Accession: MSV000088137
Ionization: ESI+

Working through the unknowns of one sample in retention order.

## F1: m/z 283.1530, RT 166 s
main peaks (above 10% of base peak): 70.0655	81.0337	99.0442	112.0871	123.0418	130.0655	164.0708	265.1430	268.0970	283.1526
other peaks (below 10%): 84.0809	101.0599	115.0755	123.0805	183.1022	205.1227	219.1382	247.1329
Precursor loses H2O to 265.1430. Small ions: 130.0655 C9H8N+, 123.0805 C8H11O+, 115.0755 C6H11O2+, 112.0871 C5H10N3+, 101.0599 C5H9O2+, 99.0442 C5H7O2+, 84.0809 C5H10N+, 81.0337 C5H5O+, 70.0655 C4H8N+. Commonly read as 130.0655 (indole methylene), 70.0655 (proline immonium), though other structures fit. No formula scored well. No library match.

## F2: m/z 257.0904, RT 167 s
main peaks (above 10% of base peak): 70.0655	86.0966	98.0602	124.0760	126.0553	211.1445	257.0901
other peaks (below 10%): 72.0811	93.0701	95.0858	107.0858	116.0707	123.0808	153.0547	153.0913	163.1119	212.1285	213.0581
Likely formula C12H14N2O3 ([M+Na]+, ion C12H14N2NaO3+). This ion alone may not settle the call. (p = 0.71).
Peaks: 70.0655 C4H8N+; 72.0811 C4H10N+; 93.0701 C7H9+; 95.0858 C7H11+; 98.0602 C5H8NO+; 107.0858 C8H11+; 116.0707 C5H10NO2+; 123.0808 C8H11O+; 124.0760 C7H10NO+; 126.0553 C6H8NO2+; 153.0547 C8H9O3+; 153.0913 C9H13O2+; 257.0901 precursor

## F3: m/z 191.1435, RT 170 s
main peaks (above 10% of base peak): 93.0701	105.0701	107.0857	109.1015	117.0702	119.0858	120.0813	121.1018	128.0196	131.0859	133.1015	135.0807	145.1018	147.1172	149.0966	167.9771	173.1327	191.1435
Precursor loses H2O to 173.1327, C3H6 to 149.0966, C2H6O to 145.1018, C4H8 to 135.0807. Formula candidates: C13H19O+ 0.91. If C13H19O+: peaks explained: 173.1327 C13H17+, 149.0966 C10H13O+, 147.1172 C11H15+, 145.1018 C11H13+, 135.0807 C9H11O+, 133.1015 C10H13+, 131.0859 C10H11+, 121.1018 C9H13+, 119.0858 C9H11+, 117.0702 C9H9+, 109.1015 C8H13+, 107.0857 C8H11+, 105.0701 C8H9+, 93.0701 C7H9+. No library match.

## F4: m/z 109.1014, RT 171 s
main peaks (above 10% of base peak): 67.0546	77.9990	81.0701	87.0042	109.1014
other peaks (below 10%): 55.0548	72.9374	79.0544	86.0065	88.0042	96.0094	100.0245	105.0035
The ion is C8H13+. A better scan would help confirm this.

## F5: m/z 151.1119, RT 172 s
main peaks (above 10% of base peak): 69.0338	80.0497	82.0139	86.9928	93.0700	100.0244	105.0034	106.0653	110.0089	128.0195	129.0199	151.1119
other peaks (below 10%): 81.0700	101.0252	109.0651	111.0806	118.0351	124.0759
The ion is C10H15O+. Much of the strong signal is not assigned to this ion.

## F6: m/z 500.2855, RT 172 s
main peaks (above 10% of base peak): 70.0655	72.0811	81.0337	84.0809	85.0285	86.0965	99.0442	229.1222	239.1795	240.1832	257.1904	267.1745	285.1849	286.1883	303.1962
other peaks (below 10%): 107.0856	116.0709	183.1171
Best ion formula, uncertain: C25H42NO9+. (p = 0.80).
Peaks: 81.0337 C5H5O+; 85.0285 C4H5O2+; 99.0442 C5H7O2+; 107.0856 C8H11+; 183.1171 C14H15+; 229.1222 C15H17O2+; 239.1795 C18H23+; 257.1904 C18H25O+; 267.1745 C19H23O+; 303.1962 C19H27O3+

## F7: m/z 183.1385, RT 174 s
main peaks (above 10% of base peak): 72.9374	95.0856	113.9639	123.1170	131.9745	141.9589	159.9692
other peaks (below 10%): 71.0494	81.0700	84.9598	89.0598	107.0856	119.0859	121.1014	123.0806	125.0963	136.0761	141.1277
Likely formula C11H18O2 ([M+H]+, ion C11H19O2+). Much of the strong signal is not assigned to this ion.

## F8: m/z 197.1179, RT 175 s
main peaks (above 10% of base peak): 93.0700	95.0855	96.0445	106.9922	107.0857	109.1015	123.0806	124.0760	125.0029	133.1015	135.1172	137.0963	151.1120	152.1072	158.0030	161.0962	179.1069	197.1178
The ion is C11H17O3+. (p = 0.92).
Possible structures for C11H16O3 [M+H]+ (probability): Loliolide, CC1(C)CC(O)CC2(C)OC(=O)C=C12 (19%); none of these (81%)
Peaks: 93.0700 C7H9+; 95.0855 C7H11+; 107.0857 C8H11+ loss of C3H6O3; 109.1015 C8H13+ loss of C3H4O3; 123.0806 C8H11O+ loss of C3H6O2; 133.1015 C10H13+ loss of CH2O2 + H2O; 135.1172 C10H15+ loss of CH2O3; 137.0963 C9H13O+ loss of C2H4O2; 151.1120 C10H15O+ loss of CH2O2; 161.0962 C11H13O+ loss of 2 H2O; 179.1069 C11H15O2+ loss of H2O; 197.1178 precursor

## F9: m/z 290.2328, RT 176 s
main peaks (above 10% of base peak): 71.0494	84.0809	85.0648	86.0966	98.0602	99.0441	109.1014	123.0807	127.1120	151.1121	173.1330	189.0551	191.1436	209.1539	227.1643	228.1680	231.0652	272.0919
Best ion formula, uncertain: C15H32NO4+. (p = 0.77).
Peaks: 71.0494 C4H7O+; 85.0648 C5H9O+; 99.0441 C5H7O2+; 109.1014 C8H13+; 123.0807 C8H11O+; 127.1120 C8H15O+; 151.1121 C10H15O+; 173.1330 C13H17+; 191.1436 C13H19O+ loss of C2H13NO3; 209.1539 C13H21O2+ loss of C2H11NO2; 227.1643 C13H23O3+ loss of C2H9NO

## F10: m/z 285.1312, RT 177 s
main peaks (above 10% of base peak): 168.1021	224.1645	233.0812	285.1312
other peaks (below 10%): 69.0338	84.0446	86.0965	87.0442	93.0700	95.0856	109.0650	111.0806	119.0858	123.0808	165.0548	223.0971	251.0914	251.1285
Small ions: 123.0808 C8H11O+, 119.0858 C9H11+, 111.0806 C7H11O+, 109.0650 C7H9O+, 95.0856 C7H11+, 93.0700 C7H9+, 87.0442 C4H7O2+, 86.0965 C5H12N+, 84.0446 C4H6NO+, 69.0338 C4H5O+. Commonly read as 86.0965 (leucine or isoleucine immonium), 84.0446 (glutamate or glutamine fragment), though other structures fit. No formula scored well. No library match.

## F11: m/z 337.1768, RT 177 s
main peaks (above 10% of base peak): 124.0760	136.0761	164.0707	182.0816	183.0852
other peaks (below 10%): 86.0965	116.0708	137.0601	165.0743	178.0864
Likely formula C17H24N2O5 ([M+H]+, ion C17H25N2O5+). A better scan would help confirm this. (p = 0.71).
Peaks: 86.0965 C5H12N+; 124.0760 C7H10NO+; 136.0761 C8H10NO+; 137.0601 C8H9O2+; 164.0707 C9H10NO2+; 182.0816 C9H12NO3+

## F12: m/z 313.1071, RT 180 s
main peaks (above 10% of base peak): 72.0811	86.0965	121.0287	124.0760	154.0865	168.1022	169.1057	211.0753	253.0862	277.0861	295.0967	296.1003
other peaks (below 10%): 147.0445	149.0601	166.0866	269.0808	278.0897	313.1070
Precursor loses H2O to 295.0967, 2 H2O to 277.0861, C2H4O2 to 253.0862. Small ions: 154.0865 C8H12NO2+, 124.0760 C7H10NO+, 86.0965 C5H12N+, 72.0811 C4H10N+. No formula scored well. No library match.

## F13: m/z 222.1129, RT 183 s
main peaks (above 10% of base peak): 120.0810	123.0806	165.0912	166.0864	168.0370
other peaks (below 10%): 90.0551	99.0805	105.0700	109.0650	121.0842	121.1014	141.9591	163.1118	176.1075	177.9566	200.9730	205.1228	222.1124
[M+H]+ of C12H15NO3, probably 3-phenyl-2-(propanoylamino)propanoic acid, CCC(=O)NC(Cc1ccccc1)C(=O)O. (p = 0.76).
Possible structures for C12H15NO3 [M+H]+ (probability): 3-phenyl-2-(propanoylamino)propanoic acid, CCC(=O)NC(Cc1ccccc1)C(=O)O (76%); [2-phenyl-1-(propanoylamino)ethyl] formate, CCC(=O)NC(Cc1ccccc1)OC=O (4%); none of these (20%)
Peaks: 90.0551 C3H8NO2+; 99.0805 C6H11O+; 105.0700 C8H9+; 109.0650 C7H9O+; 120.0810 C8H10N+ phenylalanine immonium; 121.1014 C9H13+; 123.0806 C8H11O+ loss of C4H5NO2; 163.1118 C11H15O+ loss of CHNO2; 165.0912 C10H13O2+ loss of C2H3NO; 166.0864 C9H12NO2+ (piece *NC(Cc1ccccc1)C(=O)O); 176.1075 C11H14NO+ loss of CH2O2; 222.1124 precursor

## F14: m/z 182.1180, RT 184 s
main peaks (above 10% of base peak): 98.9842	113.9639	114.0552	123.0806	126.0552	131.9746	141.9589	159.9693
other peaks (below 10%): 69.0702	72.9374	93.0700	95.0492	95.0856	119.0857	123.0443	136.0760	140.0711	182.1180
The ion is C10H16NO2+. Possibly formed in the source. Much of the strong signal is not assigned to this ion.

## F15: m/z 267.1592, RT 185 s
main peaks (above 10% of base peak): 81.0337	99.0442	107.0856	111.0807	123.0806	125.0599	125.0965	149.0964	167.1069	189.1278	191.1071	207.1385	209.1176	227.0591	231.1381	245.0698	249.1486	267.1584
Likely formula C15H22O4 ([M+H]+, ion C15H23O4+). (p = 0.79).
Peaks: 81.0337 C5H5O+; 99.0442 C5H7O2+; 107.0856 C8H11+; 111.0807 C7H11O+; 123.0806 C8H11O+; 125.0599 C7H9O2+; 125.0965 C8H13O+; 149.0964 C10H13O+; 167.1069 C10H15O2+; 189.1278 C13H17O+ loss of C2H6O3; 191.1071 C12H15O2+ loss of C3H8O2; 207.1385 C13H19O2+ loss of C2H4O2; 209.1176 C12H17O3+ loss of C3H6O; 231.1381 C15H19O2+ loss of 2 H2O; 249.1486 C15H21O3+ loss of H2O; 267.1584 precursor

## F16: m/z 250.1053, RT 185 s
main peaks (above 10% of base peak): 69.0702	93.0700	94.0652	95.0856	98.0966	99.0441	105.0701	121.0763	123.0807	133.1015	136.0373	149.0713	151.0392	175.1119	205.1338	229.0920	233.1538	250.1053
Likely formula C11H17NO4 ([M+Na]+, ion C11H17NNaO4+). Likely class: Carboxylic acids and derivatives. This ion alone may not settle the call. (p = 0.88).
Peaks: 69.0702 C5H9+; 93.0700 C7H9+; 94.0652 C6H8N+; 95.0856 C7H11+; 98.0966 C6H12N+; 99.0441 C5H7O2+; 105.0701 C8H9+; 123.0807 C8H11O+; 133.1015 C10H13+; 136.0373 C5H7NNaO2+; 151.0392 C8H7O3+ loss of C3H10NNaO; 250.1053 precursor

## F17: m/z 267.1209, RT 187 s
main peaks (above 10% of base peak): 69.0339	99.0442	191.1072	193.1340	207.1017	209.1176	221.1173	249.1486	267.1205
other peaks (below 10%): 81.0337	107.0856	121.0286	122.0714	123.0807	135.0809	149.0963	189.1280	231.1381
Likely formula C12H20O5 ([M+Na]+, ion C12H20NaO5+). (p = 0.83).
Peaks: 69.0339 C4H5O+; 81.0337 C5H5O+; 99.0442 C5H7O2+; 107.0856 C8H11+; 121.0286 C7H5O2+; 123.0807 C8H11O+; 135.0809 C9H11O+; 149.0963 C10H13O+; 191.1072 C12H15O2+ loss of H5NaO3; 207.1017 C12H15O3+ loss of H5NaO2; 209.1176 C12H17O3+ loss of H3NaO2; 267.1205 precursor

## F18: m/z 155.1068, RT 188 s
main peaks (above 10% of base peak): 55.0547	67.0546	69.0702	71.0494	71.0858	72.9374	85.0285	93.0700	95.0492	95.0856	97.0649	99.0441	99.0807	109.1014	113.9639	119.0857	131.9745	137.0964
Precursor loses H2O to 137.0964, 2 H2O to 119.0857, CH2O2 to 109.1014, C2H4O2 to 95.0856. Small ions: 137.0964 C9H13O+, 109.1014 C8H13+, 99.0807 C6H11O+, 99.0441 C5H7O2+, 97.0649 C6H9O+, 95.0856 C7H11+, 95.0492 C6H7O+, 93.0700 C7H9+, 85.0285 C4H5O2+, 71.0858 C5H11+, 71.0494 C4H7O+, 69.0702 C5H9+, 67.0546 C5H7+, 55.0547 C4H7+. No formula scored well. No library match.

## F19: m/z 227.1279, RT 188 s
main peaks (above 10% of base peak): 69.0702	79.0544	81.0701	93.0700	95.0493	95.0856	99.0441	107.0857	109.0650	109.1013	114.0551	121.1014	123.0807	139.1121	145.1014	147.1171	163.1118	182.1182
Likely formula C12H18O4 ([M+H]+, ion C12H19O4+). (p = 0.76).
Peaks: 69.0702 C5H9+; 79.0544 C6H7+; 81.0701 C6H9+; 93.0700 C7H9+; 95.0493 C6H7O+; 95.0856 C7H11+; 99.0441 C5H7O2+; 107.0857 C8H11+; 109.0650 C7H9O+; 109.1013 C8H13+; 121.1014 C9H13+; 123.0807 C8H11O+; 139.1121 C9H15O+ loss of C3H4O3; 145.1014 C11H13+ loss of CH6O4; 147.1171 C11H15+ loss of CH4O4; 163.1118 C11H15O+ loss of CH2O2 + H2O

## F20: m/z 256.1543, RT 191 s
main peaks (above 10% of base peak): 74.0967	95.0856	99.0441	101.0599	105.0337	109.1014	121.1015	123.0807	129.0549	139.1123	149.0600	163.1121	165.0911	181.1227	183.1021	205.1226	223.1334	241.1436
Likely formula C13H18O4 ([M+NH4]+, ion C13H22NO4+). Likely class: Benzene and substituted derivatives. (p = 0.97).
Possible structures for C13H18O4 [M+NH4]+ (probability): 2-(2-ethoxyethoxy)ethyl benzoate, CCOCCOCCOC(=O)c1ccccc1 (22%); none of these (78%)
Peaks: 95.0856 C7H11+; 99.0441 C5H7O2+; 101.0599 C5H9O2+; 105.0337 C7H5O+; 109.1014 C8H13+; 121.1015 C9H13+; 123.0807 C8H11O+; 129.0549 C6H9O3+; 139.1123 C9H15O+; 163.1121 C11H15O+ loss of C2H7NO3; 165.0911 C10H13O2+ loss of C3H9NO2; 181.1227 C11H17O2+ loss of C2H5NO2; 183.1021 C10H15O3+ loss of C3H7NO

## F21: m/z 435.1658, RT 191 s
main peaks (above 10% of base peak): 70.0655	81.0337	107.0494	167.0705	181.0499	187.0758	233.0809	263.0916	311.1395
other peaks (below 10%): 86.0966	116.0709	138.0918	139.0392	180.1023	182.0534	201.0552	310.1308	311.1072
Small ions: 139.0392 C7H7O3+, 138.0918 C8H12NO+, 116.0709 C5H10NO2+, 107.0494 C7H7O+, 86.0966 C5H12N+, 81.0337 C5H5O+, 70.0655 C4H8N+. Formula candidates: C23H23N4O5+ 0.38. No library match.

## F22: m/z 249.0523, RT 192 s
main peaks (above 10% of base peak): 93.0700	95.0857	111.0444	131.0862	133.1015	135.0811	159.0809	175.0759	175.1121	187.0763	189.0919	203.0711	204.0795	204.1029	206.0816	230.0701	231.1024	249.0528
Best ion formula, uncertain: C11H14KO4+. A better scan would help confirm this.

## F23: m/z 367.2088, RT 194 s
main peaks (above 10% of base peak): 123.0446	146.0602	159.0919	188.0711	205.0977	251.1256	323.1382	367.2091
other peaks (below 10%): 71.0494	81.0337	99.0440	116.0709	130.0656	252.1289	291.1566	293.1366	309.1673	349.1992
Best ion formula, uncertain: C18H32NaO6+. A better scan would help confirm this. Much of the strong signal is not assigned to this ion.

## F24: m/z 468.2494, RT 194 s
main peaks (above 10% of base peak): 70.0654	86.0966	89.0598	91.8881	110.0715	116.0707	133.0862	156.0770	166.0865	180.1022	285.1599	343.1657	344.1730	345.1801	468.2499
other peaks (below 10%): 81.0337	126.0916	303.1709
Best ion formula, uncertain: C26H34N3O5+. (p = 0.78).
Peaks: 70.0654 C4H8N+; 81.0337 C5H5O+; 86.0966 C5H12N+; 110.0715 C5H8N3+; 116.0707 C5H10NO2+; 126.0916 C7H12NO+; 156.0770 C6H10N3O2+; 166.0865 C9H12NO2+; 180.1022 C10H14NO2+; 285.1599 C17H21N2O2+; 303.1709 C17H23N2O3+; 343.1657 C19H23N2O4+; 344.1730 C19H24N2O4+•; 345.1801 C19H25N2O4+; 468.2499 precursor

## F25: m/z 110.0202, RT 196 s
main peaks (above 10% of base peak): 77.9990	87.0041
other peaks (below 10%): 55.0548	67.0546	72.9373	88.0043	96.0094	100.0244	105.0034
Probably not a sample metabolite as such: magnesium adduct ion, MgC2H4N3O+. A better scan would help confirm this. (p = 0.89)
